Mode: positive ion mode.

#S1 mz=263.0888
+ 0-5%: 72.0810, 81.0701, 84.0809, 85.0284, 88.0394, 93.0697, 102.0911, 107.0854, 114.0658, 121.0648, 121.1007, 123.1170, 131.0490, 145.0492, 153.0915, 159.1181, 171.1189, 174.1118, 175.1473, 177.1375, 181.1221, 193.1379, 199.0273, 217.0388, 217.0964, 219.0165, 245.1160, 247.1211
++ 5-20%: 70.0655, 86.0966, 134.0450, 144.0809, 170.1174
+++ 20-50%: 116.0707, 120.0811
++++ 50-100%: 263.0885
By mass alone: 144.0809 C10H10N+, 123.1170 C9H15+, 121.1007 C9H13+, 121.0648 C8H9O+, 120.0811 C8H10N+, 116.0707 C5H10NO2+, 114.0658 C4H8N3O+, 107.0854 C8H11+, 93.0697 C7H9+, 88.0394 C3H6NO2+, 86.0966 C5H12N+, 85.0284 C4H5O2+, 84.0809 C5H10N+, 81.0701 C6H9+, 72.0810 C4H10N+, 70.0655 C4H8N+. Often a marker: 120.0811 (phenylalanine immonium), 86.0966 (leucine or isoleucine immonium), 70.0655 (proline immonium); isomers are possible. Tentative formulas, best first: C10H19N2O2S2+, score 0.14. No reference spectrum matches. Elutes at 2.5 min.

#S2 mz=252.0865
+ 0-5%: 118.0651 [C8H8N+], 121.0842, 166.0865, 234.1490
++ 5-20%: 146.0601 [C9H8NO+], 207.0845
+++ 20-50%: 188.0706 [C11H10NO2+]
++++ 50-100%: 120.0808 [C8H10N+ phenylalanine immonium], 206.0813 [C11H12NO3+]
[M+H]+ of C12H13NO5, probably n-carboxyacetyl-d-phenylalanine, O=C(O)CC(=O)NC(Cc1ccccc1)C(=O)O. Elutes at 2.5 min.
Ranked candidates for C12H13NO5 [M+H]+: 75% n-carboxyacetyl-d-phenylalanine, O=C(O)CC(=O)NC(Cc1ccccc1)C(=O)O | 25% other

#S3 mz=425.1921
+ 0-5%: 69.0338 [C4H5O+], 84.0446 [C4H6NO+], 84.0810 [C5H10N+], 85.0285 [C4H5O2+], 99.0441 [C5H7O2+], 103.0390 [C4H7O3+], 110.0715, 114.0662, 117.0546 [C5H9O3+], 120.0808 [C8H10N+], 127.0391 [C6H7O3+], 129.1024 [C6H13N2O+], 136.0760 [C8H10NO+], 165.0547 [C9H9O3+], 182.0811 [C9H12NO3+], 182.1289, 184.0737, 187.0396 [C11H7O3+], 189.1028 [C11H13N2O+], 197.1286 [C10H17N2O2+], 245.1285 [C14H17N2O2+], 263.1381 [C14H19N2O3+], 309.0758, 364.1960, 366.1744, 407.1837 [C20H27N2O7+], 408.1425
++ 5-20%: 70.0655 [C4H8N+], 72.0811 [C4H10N+], 86.0966 [C5H12N+], 281.1495 [C14H21N2O4+], 323.1601 [C16H23N2O5+], 363.1916 [C19H27N2O5+], 365.1711 [C18H25N2O6+]
+++ 20-50%: 147.0918 [C9H11N2+]
++++ 50-100%: 425.1921 [C20H29N2O8+ (precursor)]
Ion formula probably C20H29N2O8+. Elutes at 2.5 min.

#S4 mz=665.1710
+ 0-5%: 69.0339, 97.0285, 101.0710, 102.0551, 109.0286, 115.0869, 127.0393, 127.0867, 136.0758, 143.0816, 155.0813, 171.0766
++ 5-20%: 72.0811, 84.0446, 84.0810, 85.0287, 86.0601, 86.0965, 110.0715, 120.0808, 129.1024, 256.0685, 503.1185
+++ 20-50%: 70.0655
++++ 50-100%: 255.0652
By mass alone: 129.1024 C6H13N2O+, 120.0808 C8H10N+, 86.0965 C5H12N+, 86.0601 C4H8NO+, 85.0287 C4H5O2+, 84.0810 C5H10N+, 84.0446 C4H6NO+, 72.0811 C4H10N+, 70.0655 C4H8N+. Often a marker: 70.0655 (proline immonium); isomers are possible. No formula scored well. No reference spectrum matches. Elutes at 2.6 min.

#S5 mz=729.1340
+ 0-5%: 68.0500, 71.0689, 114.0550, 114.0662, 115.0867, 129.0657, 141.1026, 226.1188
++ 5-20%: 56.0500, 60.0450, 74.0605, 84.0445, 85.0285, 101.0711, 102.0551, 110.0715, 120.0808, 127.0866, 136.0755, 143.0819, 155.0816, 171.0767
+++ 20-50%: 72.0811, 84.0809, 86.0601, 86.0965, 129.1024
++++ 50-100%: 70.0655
By mass alone: 155.0816 C7H11N2O2+, 129.1024 C6H13N2O+, 120.0808 C8H10N+, 102.0551 C4H8NO2+, 101.0711 C4H9N2O+, 86.0965 C5H12N+, 86.0601 C4H8NO+, 85.0285 C4H5O2+, 84.0809 C5H10N+, 84.0445 C4H6NO+, 74.0605 C3H8NO+, 72.0811 C4H10N+, 70.0655 C4H8N+, 60.0450 C2H6NO+, 56.0500 C3H6N+. Often a marker: 120.0808 (phenylalanine immonium), 86.0965 (leucine or isoleucine immonium), 84.0809 (lysine or pipecolate immonium); isomers are possible. No formula scored well. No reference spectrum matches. Elutes at 2.6 min.

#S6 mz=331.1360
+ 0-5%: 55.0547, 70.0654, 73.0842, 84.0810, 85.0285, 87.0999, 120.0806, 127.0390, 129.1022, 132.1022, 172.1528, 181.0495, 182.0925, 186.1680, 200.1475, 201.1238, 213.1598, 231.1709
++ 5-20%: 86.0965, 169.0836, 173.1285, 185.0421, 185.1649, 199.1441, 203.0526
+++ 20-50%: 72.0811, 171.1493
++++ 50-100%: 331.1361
Precursor loses C6H10O5 to 169.0836. By mass alone: 86.0965 C5H12N+, 72.0811 C4H10N+. Often a marker: 86.0965 (leucine or isoleucine immonium); isomers are possible. No formula scored well. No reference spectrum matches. Elutes at 2.5 min.

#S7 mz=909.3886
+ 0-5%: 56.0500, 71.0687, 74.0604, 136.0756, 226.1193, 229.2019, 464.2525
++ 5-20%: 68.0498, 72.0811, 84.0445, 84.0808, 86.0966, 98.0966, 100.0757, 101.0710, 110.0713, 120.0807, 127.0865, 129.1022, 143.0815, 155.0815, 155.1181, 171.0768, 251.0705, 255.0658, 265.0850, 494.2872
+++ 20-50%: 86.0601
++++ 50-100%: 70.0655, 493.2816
By mass alone: 155.1181 C8H15N2O+, 143.0815 C6H11N2O2+, 120.0807 C8H10N+, 110.0713 C5H8N3+, 101.0710 C4H9N2O+, 98.0966 C6H12N+, 86.0966 C5H12N+, 86.0601 C4H8NO+, 84.0808 C5H10N+, 84.0445 C4H6NO+, 72.0811 C4H10N+, 70.0655 C4H8N+, 68.0498 C4H6N+. Often a marker: 84.0808 (lysine or pipecolate immonium), 70.0655 (proline immonium); isomers are possible. No formula scored well. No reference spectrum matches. Elutes at 2.7 min.

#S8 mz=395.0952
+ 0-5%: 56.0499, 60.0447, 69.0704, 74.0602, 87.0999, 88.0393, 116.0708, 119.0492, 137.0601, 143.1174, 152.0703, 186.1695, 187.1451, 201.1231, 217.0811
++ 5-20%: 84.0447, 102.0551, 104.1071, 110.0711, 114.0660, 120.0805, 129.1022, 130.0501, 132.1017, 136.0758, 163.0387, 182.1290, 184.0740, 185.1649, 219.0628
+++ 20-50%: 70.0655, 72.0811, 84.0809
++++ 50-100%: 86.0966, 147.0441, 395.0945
Precursor loses C6H8O6 to 219.0628. By mass alone: 136.0758 C8H10NO+, 130.0501 C5H8NO3+, 120.0805 C8H10N+, 114.0660 C4H8N3O+, 110.0711 C5H8N3+, 104.1071 C5H14NO+, 102.0551 C4H8NO2+, 86.0966 C5H12N+, 84.0809 C5H10N+, 84.0447 C4H6NO+, 74.0602 C3H8NO+, 72.0811 C4H10N+, 70.0655 C4H8N+. Often a marker: 120.0805 (phenylalanine immonium), 110.0711 (histidine immonium), 104.1071 (choline); isomers are possible. Tentative formulas, best first: C12H20N4O9P+, score 0.08. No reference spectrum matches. Elutes at 2.5 min.

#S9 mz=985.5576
+ 0-5%: 84.0808 [C5H10N+], 86.0602, 112.1121 [C7H14N+], 119.0494, 120.0573, 129.1023, 129.1386 [C7H17N2+], 169.1333, 212.1759, 255.0650, 322.1435, 450.2388, 464.2565
++ 5-20%: 70.0655 [C4H8N+], 98.0965 [C6H12N+], 100.0757 [C5H10NO+], 155.1180 [C8H15N2O+], 214.1916 [C11H24N3O+], 229.2026 [C11H25N4O+], 251.0703 [C16H11O3+], 494.2846
+++ 20-50%: 265.0859
++++ 50-100%: 493.2813
Ion formula probably C56H73N8O8+. Elutes at 2.6 min.

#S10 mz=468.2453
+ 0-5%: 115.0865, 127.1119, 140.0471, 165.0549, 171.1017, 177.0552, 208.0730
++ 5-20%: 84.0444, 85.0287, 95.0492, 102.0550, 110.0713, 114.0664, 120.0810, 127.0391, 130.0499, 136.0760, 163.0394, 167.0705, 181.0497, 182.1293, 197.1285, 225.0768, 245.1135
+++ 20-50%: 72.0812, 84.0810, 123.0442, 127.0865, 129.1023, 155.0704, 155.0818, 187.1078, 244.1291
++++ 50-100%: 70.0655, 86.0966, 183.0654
By mass alone: 155.0818 C7H11N2O2+, 155.0704 C8H11O3+, 136.0760 C8H10NO+, 130.0499 C5H8NO3+, 127.0391 C6H7O3+, 123.0442 C7H7O2+, 120.0810 C8H10N+, 110.0713 C5H8N3+, 102.0550 C4H8NO2+, 86.0966 C5H12N+, 85.0287 C4H5O2+, 84.0810 C5H10N+, 84.0444 C4H6NO+, 72.0812 C4H10N+, 70.0655 C4H8N+. Often a marker: 86.0966 (leucine or isoleucine immonium), 84.0810 (lysine or pipecolate immonium), 70.0655 (proline immonium); isomers are possible. Tentative formulas, best first: C21H34N5O7+, score 0.18. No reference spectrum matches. Elutes at 2.6 min.

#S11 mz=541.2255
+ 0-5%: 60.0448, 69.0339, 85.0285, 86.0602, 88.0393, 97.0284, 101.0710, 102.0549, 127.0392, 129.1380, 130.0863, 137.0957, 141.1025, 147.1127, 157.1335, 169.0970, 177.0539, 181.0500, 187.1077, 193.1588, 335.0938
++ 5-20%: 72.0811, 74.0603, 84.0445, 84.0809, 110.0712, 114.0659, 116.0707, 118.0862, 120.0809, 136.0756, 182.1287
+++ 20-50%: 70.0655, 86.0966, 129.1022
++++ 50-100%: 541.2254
By mass alone: 147.1127 C6H15N2O2+, 120.0809 C8H10N+, 118.0862 C5H12NO2+, 116.0707 C5H10NO2+, 114.0659 C4H8N3O+, 110.0712 C5H8N3+, 102.0549 C4H8NO2+, 88.0393 C3H6NO2+, 86.0966 C5H12N+, 86.0602 C4H8NO+, 85.0285 C4H5O2+, 84.0809 C5H10N+, 84.0445 C4H6NO+, 74.0603 C3H8NO+, 72.0811 C4H10N+, 70.0655 C4H8N+. Often a marker: 120.0809 (phenylalanine immonium), 110.0712 (histidine immonium), 86.0966 (leucine or isoleucine immonium); isomers are possible. No formula scored well. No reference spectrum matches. Elutes at 2.5 min.

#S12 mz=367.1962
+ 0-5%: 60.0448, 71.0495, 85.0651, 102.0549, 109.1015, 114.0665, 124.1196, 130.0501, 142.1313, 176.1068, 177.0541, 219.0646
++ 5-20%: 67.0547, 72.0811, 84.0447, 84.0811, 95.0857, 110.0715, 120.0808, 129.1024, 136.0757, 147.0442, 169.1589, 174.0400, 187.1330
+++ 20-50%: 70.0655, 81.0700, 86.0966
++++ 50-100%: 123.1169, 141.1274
Precursor loses C6H12O6 to 187.1330. By mass alone: 169.1589 C11H21O+, 129.1024 C6H13N2O+, 123.1169 C9H15+, 120.0808 C8H10N+, 95.0857 C7H11+, 86.0966 C5H12N+, 84.0811 C5H10N+, 84.0447 C4H6NO+, 81.0700 C6H9+, 72.0811 C4H10N+, 70.0655 C4H8N+, 67.0547 C5H7+. Often a marker: 86.0966 (leucine or isoleucine immonium), 70.0655 (proline immonium); isomers are possible. No formula scored well. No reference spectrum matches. Elutes at 2.6 min.

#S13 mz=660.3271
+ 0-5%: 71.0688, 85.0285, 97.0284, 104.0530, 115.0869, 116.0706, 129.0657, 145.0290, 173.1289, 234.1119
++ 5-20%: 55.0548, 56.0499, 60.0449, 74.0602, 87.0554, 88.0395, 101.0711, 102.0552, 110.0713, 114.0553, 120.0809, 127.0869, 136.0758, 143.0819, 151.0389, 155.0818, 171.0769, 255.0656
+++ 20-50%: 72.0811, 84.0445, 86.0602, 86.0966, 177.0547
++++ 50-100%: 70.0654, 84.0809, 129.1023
By mass alone: 155.0818 C7H11N2O2+, 136.0758 C8H10NO+, 127.0869 C6H11N2O+, 120.0809 C8H10N+, 114.0553 C5H8NO2+, 102.0552 C4H8NO2+, 101.0711 C4H9N2O+, 88.0395 C3H6NO2+, 87.0554 C3H7N2O+, 86.0966 C5H12N+, 86.0602 C4H8NO+, 84.0809 C5H10N+, 84.0445 C4H6NO+, 74.0602 C3H8NO+, 72.0811 C4H10N+, 70.0654 C4H8N+, 60.0449 C2H6NO+, 56.0499 C3H6N+, 55.0548 C4H7+. Often a marker: 136.0758 (tyrosine immonium), 120.0809 (phenylalanine immonium), 86.0966 (leucine or isoleucine immonium); isomers are possible. No formula scored well. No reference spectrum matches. Elutes at 2.6 min.

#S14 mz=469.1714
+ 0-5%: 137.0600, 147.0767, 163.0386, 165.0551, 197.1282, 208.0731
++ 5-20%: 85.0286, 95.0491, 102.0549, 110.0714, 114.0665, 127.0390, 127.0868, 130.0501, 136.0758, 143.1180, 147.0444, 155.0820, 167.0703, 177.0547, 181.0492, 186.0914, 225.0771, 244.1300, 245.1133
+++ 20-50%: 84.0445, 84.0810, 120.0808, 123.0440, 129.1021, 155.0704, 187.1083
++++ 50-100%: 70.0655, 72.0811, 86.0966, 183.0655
By mass alone: 155.0704 C8H11O3+, 143.1180 C7H15N2O+, 136.0758 C8H10NO+, 130.0501 C5H8NO3+, 127.0868 C6H11N2O+, 120.0808 C8H10N+, 102.0549 C4H8NO2+, 86.0966 C5H12N+, 85.0286 C4H5O2+, 84.0810 C5H10N+, 84.0445 C4H6NO+, 72.0811 C4H10N+, 70.0655 C4H8N+. Often a marker: 120.0808 (phenylalanine immonium), 86.0966 (leucine or isoleucine immonium), 84.0810 (lysine or pipecolate immonium); isomers are possible. Tentative formulas, best first: C23H25N4O7+, score 0.14. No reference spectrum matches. Elutes at 2.6 min.

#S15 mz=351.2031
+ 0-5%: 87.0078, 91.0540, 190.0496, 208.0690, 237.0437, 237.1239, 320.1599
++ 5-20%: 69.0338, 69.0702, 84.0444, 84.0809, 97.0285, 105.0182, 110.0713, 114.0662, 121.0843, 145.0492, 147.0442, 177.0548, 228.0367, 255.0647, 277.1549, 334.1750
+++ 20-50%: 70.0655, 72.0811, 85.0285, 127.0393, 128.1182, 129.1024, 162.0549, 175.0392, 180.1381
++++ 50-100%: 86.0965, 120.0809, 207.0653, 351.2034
Tentative formulas, best first: C17H27N4O4+, score 0.85. If right, neutral C17H26N4O4, [M+H]+. Assuming C17H27N4O4+: fragments: 334.1750 C17H24N3O4+, 320.1599 C16H22N3O4+, 277.1549 C15H21N2O3+, 237.1239 C12H17N2O3+, 207.0653 C11H11O4+, 190.0496 C10H8NO3+, 180.1381 C11H18NO+, 177.0548 C10H9O3+, 175.0392 C10H7O3+, 162.0549 C9H8NO2+, 147.0442 C9H7O2+, 145.0492 C6H9O4+, 129.1024 C6H13N2O+, 128.1182 C6H14N3+, 127.0393 C6H7O3+, 120.0809 C8H10N+, 114.0662 C4H8N3O+, 110.0713 C5H8N3+, 105.0182 C3H5O4+, 97.0285 C5H5O2+, 91.0540 C7H7+, 87.0078 C3H3O3+, 86.0965 C5H12N+, 85.0285 C4H5O2+, 84.0809 C5H10N+, 84.0444 C4H6NO+, 72.0811 C4H10N+, 70.0655 C4H8N+, 69.0702 C5H9+, 69.0338 C4H5O+. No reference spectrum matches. Elutes at 2.6 min.

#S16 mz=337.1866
+ 0-5%: 60.0449 [C2H6NO+], 60.0560, 73.0843, 84.0443, 112.0867, 114.0660, 119.0491, 121.0841, 131.0819, 131.1288 [C5H15N4+], 157.1085, 167.0894, 172.1159, 237.1228, 278.1384, 319.1290
++ 5-20%: 70.0655 [C4H8N+], 84.0808 [C5H10N+], 86.0966 [C5H12N+], 114.1026 [C5H12N3+], 115.0864 [C5H11N2O+], 120.0808 [C8H10N+], 129.1022 [C6H13N2O+], 144.1216, 147.0437 [C9H7O2+], 163.0392 [C9H7O3+], 166.0862 [C9H12NO2+], 171.1128 [C8H15N2O2+], 208.0685, 320.1595 [C16H22N3O4+]
+++ 20-50%: 72.0810 [C4H10N+], 143.1180 [C7H15N2O+], 175.0390 [C10H7O3+]
++++ 50-100%: 207.0653 [C11H11O4+], 337.1870 [C16H25N4O4+ (precursor)]
Likely Sinapoylagmatine, COc1cc(C=CC(=O)NCCCCN=C(N)N)cc(OC)c1O or a close isomer (C16H24N4O4, [M+H]+). Class: Cinnamic acids and derivatives. Elutes at 2.5 min.
Ranked candidates for C16H24N4O4 [M+H]+: 32% Sinapoylagmatine, COc1cc(C=CC(=O)NCCCCN=C(N)N)cc(OC)c1O | 68% other
